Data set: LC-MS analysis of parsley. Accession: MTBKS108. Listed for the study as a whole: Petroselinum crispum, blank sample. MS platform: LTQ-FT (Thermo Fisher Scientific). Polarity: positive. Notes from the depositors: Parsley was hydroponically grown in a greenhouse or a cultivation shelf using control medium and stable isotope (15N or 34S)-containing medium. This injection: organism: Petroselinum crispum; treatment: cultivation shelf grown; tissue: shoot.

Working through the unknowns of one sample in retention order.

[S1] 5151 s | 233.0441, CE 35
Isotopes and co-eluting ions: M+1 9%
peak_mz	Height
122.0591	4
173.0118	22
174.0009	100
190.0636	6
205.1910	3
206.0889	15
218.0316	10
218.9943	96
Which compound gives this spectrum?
Likely inorganic or metal-containing ion. A better scan would help confirm this. Estimated probability 0.78.

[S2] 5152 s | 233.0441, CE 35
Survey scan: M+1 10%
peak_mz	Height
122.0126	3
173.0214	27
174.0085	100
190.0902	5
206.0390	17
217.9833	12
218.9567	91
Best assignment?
Likely inorganic or metal-containing ion. A better scan would help confirm this. Estimated probability 0.78.

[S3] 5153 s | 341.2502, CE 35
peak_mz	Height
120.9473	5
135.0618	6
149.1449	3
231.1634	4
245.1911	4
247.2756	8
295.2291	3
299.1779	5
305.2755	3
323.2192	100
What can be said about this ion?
Ion formula probably C20H37O2S+. A better scan would help confirm this. Much of the strong signal is not assigned to this ion.

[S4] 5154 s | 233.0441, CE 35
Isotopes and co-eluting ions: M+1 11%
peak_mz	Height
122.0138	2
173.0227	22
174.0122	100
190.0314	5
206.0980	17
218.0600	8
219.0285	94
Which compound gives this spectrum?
Likely inorganic or metal-containing ion. A better scan would help confirm this. Estimated probability 0.78.

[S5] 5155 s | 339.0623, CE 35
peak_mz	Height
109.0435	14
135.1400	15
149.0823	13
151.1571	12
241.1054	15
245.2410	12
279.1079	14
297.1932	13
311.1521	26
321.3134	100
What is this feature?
Small ions: 149.0823 C7H9N4+. No confident formula. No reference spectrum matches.

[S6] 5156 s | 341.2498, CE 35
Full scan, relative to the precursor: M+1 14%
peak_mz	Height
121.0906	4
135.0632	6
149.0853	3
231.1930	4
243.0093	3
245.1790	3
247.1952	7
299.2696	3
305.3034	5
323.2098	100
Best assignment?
Ion formula probably C20H37O2S+. A better scan would help confirm this. Much of the strong signal is not assigned to this ion.

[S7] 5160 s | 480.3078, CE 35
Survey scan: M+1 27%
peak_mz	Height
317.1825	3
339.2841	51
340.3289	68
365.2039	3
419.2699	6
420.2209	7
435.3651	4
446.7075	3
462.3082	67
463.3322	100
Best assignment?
Ion formula probably C23H47NO7P+. Much of the strong signal is not assigned to this ion.

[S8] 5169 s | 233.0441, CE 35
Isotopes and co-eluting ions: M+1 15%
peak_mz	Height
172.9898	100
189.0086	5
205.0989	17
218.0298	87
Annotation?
Likely inorganic or metal-containing ion. A better scan would help confirm this. Estimated probability 0.78.

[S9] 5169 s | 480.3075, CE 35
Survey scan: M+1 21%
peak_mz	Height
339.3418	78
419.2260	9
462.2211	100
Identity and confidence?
Ion formula C23H47NO7P+; adduct and structure open. A better scan would help confirm this. Much of the strong signal is not assigned to this ion.

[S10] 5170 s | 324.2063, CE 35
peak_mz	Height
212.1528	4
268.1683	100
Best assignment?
Ion formula probably C20H26N3O+. A better scan would help confirm this.

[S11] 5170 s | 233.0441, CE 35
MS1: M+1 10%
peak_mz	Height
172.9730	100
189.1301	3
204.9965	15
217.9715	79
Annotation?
Likely inorganic or metal-containing ion. A better scan would help confirm this. Estimated probability 0.78.

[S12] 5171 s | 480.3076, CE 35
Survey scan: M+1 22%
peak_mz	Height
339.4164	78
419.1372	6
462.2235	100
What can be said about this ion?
Ion formula C23H47NO7P+; adduct and structure open. A better scan would help confirm this. Much of the strong signal is not assigned to this ion.

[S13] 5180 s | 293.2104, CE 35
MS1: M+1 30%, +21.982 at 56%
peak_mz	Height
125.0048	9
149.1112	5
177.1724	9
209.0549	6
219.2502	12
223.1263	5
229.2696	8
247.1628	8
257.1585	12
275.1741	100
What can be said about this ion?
Ion formula probably C18H29O3+. A better scan would help confirm this. Much of the strong signal is not assigned to this ion.

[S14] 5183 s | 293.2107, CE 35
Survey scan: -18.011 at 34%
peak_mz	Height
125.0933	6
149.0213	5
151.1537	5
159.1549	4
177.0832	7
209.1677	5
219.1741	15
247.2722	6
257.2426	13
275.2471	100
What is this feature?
Ion formula probably C18H29O3+. A better scan would help confirm this. Much of the strong signal is not assigned to this ion.

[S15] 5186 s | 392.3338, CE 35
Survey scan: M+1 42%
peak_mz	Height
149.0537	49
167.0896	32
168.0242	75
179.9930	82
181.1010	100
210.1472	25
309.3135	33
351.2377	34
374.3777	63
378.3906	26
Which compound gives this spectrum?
No confident formula. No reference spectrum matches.

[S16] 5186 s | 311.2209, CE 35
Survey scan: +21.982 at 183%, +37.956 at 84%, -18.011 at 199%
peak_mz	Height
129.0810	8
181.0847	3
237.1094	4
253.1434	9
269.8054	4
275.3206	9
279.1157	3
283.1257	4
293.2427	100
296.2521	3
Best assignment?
Ion formula probably C18H31O4+. This ion alone may not settle the call. Much of the strong signal is not assigned to this ion.

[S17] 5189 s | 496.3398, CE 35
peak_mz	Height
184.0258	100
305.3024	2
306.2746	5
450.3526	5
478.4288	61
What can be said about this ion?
Ion formula probably C24H51NO7P+. A better scan would help confirm this.

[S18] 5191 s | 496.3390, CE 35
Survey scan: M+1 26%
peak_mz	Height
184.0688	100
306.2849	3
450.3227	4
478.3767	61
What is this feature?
Ion formula probably C24H51NO7P+.

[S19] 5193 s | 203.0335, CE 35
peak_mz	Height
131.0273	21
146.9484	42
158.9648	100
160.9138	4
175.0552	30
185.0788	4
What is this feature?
Likely inorganic or metal-containing ion. Estimated probability 0.80.

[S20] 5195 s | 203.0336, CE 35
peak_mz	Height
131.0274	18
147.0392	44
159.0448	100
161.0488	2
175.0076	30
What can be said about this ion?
Tentatively Bergaptol, O=c1ccc2c(O)c3ccoc3cc2o1 (C11H6O4, [M+H]+). Class: Coumarins and derivatives. Estimated probability 0.56. The spectrum may be mixed.
Peak assignments: 159.0448 = C10H7O2+ (loss of CO2)
Structure candidates for C11H6O4 [M+H]+, most likely first: Bergaptol, O=c1ccc2c(O)c3ccoc3cc2o1, p=0.56 | Isobergaptol, O=c1ccc2c(O)cc3occc3c2o1, p=0.04 | Heratomol, O=c1ccc2cc(O)c3occc3c2o1, p=0.03 | something else, p=0.37

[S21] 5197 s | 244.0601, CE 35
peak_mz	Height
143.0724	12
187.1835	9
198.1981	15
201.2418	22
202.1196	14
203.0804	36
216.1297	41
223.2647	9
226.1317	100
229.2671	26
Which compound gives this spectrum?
Ion formula probably C13H10NO4+. This ion alone may not settle the call. Much of the strong signal is not assigned to this ion.

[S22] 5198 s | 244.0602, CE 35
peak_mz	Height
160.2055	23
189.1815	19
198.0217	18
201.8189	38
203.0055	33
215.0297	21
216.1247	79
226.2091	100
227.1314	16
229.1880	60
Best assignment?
Ion formula probably C13H10NO4+. This ion alone may not settle the call. Much of the strong signal is not assigned to this ion.

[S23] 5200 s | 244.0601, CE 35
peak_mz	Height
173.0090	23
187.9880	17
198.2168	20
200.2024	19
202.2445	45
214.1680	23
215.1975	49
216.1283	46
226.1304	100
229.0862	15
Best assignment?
Ion formula probably C13H10NO4+. This ion alone may not settle the call. Much of the strong signal is not assigned to this ion.

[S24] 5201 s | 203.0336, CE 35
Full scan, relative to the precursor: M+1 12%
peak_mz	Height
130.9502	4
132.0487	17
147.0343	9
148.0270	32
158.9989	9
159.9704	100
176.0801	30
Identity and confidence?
Ion formula probably C11H7O4+. A better scan would help confirm this. Much of the strong signal is not assigned to this ion.

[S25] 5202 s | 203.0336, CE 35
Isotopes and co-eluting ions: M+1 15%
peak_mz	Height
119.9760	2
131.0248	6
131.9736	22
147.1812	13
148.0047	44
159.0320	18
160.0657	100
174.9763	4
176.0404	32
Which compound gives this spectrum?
Ion formula C11H7O4+; adduct and structure open. A better scan would help confirm this. Much of the strong signal is not assigned to this ion.

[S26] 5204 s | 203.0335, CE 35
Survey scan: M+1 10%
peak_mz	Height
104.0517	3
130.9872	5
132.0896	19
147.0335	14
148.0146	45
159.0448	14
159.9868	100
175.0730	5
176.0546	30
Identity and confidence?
Ion formula C11H7O4+; adduct and structure open. A better scan would help confirm this. Much of the strong signal is not assigned to this ion.

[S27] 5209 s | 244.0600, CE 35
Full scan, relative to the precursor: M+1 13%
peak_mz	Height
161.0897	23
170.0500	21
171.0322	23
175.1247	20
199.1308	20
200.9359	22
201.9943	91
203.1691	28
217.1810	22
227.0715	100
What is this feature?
Ion formula C13H10NO4+; adduct and structure open. This ion alone may not settle the call. Much of the strong signal is not assigned to this ion.

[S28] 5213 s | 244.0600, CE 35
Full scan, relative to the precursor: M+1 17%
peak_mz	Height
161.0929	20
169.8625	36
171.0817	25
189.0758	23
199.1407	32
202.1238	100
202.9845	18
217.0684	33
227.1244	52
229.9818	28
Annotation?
Ion formula probably C13H10NO4+. This ion alone may not settle the call. Much of the strong signal is not assigned to this ion.

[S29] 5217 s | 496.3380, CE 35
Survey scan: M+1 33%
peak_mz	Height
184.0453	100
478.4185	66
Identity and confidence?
Ion formula probably C24H51NO7P+. A better scan would help confirm this.

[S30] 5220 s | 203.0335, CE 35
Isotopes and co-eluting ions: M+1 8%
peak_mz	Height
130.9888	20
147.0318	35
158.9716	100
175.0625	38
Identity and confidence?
Ion formula probably C11H7O4+. A better scan would help confirm this. Much of the strong signal is not assigned to this ion.

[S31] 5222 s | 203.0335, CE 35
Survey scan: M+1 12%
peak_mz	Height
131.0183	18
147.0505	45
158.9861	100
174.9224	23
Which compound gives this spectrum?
Ion formula probably C11H7O4+. A better scan would help confirm this. Much of the strong signal is not assigned to this ion.

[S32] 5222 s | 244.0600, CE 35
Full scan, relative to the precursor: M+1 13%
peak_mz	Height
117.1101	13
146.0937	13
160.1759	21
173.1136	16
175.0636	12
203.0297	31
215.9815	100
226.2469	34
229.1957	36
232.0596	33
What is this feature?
Ion formula probably C13H10NO4+. This ion alone may not settle the call. Much of the strong signal is not assigned to this ion.

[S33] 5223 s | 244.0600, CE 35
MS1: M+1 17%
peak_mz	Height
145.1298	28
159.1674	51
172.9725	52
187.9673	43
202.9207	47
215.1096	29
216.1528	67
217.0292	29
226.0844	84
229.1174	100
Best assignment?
Ion formula probably C13H10NO4+. This ion alone may not settle the call. Much of the strong signal is not assigned to this ion.

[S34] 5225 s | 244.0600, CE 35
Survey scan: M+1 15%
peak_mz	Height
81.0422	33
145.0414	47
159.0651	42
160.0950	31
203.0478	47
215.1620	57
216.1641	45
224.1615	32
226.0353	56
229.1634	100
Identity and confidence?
Ion formula probably C13H10NO4+. This ion alone may not settle the call. Much of the strong signal is not assigned to this ion.
